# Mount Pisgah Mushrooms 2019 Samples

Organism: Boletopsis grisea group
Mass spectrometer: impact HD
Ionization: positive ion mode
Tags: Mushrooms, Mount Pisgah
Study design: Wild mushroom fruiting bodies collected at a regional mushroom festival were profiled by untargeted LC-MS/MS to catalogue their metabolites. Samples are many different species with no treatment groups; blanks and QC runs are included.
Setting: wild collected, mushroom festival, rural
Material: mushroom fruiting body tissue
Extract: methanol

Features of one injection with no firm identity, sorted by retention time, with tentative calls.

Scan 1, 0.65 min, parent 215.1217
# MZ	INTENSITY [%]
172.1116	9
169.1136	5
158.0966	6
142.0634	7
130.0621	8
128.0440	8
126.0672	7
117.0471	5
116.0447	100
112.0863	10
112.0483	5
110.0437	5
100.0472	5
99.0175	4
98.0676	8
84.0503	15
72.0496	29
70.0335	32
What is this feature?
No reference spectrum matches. Formula: undetermined.

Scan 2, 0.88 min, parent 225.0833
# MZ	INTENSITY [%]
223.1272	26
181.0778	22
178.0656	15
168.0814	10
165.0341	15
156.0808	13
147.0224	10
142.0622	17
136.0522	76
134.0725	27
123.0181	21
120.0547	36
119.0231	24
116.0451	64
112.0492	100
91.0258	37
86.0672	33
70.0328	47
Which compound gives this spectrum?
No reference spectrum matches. Formula: undetermined. Low-mass fragments fit 120.0547 C6H6N3+.

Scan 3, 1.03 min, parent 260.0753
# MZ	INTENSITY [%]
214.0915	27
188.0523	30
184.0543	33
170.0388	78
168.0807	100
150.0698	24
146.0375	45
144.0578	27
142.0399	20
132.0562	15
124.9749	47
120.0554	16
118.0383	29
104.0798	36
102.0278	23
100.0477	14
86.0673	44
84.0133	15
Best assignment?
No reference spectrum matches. Formula: undetermined. Low-mass fragments fit 120.0554 C6H6N3+.

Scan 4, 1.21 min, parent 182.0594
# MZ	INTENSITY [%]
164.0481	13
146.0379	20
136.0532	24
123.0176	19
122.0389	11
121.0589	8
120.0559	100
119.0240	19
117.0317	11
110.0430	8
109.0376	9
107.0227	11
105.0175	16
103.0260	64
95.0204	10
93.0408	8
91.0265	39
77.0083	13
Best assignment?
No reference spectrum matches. Formula: undetermined. Neutral losses: H2O to 164.0481, 2 H2O to 146.0379, CH2O2 to 136.0532, C2H4O2 to 122.0389.

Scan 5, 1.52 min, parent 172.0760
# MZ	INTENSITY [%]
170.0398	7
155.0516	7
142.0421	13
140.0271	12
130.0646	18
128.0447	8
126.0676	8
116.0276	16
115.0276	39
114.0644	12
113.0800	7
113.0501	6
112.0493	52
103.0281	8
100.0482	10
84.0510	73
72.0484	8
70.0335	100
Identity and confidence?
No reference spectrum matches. Formula: undetermined. Neutral losses: C2H2O to 130.0646. Low-mass fragments fit 130.0646 C9H8N+. Often a marker: 130.0646 (indole methylene); isomers are possible.

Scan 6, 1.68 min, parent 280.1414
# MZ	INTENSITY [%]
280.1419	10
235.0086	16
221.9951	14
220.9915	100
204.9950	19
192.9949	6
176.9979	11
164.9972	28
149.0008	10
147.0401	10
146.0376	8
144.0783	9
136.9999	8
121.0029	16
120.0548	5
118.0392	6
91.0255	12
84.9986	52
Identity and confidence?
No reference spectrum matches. Formula: undetermined. Low-mass fragments fit 120.0548 C6H6N3+, 118.0392 C6H4N3+.

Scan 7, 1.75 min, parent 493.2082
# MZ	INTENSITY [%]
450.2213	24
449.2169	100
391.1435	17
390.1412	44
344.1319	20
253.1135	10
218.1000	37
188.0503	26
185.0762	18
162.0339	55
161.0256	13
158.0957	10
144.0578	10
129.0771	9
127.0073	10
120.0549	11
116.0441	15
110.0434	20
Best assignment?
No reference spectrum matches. Formula: undetermined. Neutral losses: CO2 to 449.2169. Low-mass fragments fit 158.0957 C11H12N+, 120.0549 C6H6N3+.

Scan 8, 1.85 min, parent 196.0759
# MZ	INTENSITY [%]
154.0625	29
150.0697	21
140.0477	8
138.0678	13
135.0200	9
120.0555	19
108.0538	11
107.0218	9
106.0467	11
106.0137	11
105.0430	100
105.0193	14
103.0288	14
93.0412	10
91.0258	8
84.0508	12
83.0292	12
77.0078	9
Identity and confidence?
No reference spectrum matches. Formula: undetermined. Neutral losses: CH2O2 to 150.0697. Low-mass fragments fit 120.0555 C6H6N3+.

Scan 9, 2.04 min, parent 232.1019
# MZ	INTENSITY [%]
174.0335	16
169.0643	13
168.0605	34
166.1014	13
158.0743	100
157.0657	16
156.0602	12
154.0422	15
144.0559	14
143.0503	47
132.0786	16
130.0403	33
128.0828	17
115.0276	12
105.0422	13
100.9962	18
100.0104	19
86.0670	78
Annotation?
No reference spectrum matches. Formula: undetermined.

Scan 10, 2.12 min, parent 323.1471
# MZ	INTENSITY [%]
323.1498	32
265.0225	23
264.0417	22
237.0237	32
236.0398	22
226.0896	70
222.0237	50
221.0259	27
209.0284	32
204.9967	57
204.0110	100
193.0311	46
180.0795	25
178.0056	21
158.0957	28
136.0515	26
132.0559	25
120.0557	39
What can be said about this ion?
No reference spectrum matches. Formula: undetermined. Low-mass fragments fit 158.0957 C11H12N+.

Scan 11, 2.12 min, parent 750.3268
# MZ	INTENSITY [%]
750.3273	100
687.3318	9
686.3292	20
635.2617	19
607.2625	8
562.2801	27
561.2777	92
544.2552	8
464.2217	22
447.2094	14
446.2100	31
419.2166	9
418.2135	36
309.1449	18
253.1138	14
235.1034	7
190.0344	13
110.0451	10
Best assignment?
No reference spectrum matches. Formula: undetermined.

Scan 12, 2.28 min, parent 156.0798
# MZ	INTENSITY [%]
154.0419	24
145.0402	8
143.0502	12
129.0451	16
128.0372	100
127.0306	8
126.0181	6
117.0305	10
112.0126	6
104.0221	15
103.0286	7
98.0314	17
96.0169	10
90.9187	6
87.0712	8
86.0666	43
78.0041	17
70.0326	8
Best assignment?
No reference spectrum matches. Formula: undetermined.

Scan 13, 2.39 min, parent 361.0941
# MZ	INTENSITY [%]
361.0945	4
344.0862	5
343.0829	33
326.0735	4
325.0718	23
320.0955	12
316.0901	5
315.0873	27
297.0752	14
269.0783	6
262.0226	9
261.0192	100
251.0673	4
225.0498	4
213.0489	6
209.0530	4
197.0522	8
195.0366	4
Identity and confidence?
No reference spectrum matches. Formula: undetermined. Neutral losses: H2O to 343.0829, 2 H2O to 325.0718, CH2O2 to 315.0873.

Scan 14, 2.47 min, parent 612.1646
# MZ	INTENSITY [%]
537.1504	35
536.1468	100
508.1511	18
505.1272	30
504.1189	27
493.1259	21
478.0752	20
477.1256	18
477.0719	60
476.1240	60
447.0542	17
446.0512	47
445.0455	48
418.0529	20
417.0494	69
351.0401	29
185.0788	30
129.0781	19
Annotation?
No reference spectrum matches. Formula: undetermined.

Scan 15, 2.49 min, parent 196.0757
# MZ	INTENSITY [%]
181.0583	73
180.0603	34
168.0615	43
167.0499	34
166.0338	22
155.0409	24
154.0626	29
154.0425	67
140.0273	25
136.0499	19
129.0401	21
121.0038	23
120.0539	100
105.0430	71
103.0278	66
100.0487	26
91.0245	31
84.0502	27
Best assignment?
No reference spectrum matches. Formula: undetermined.
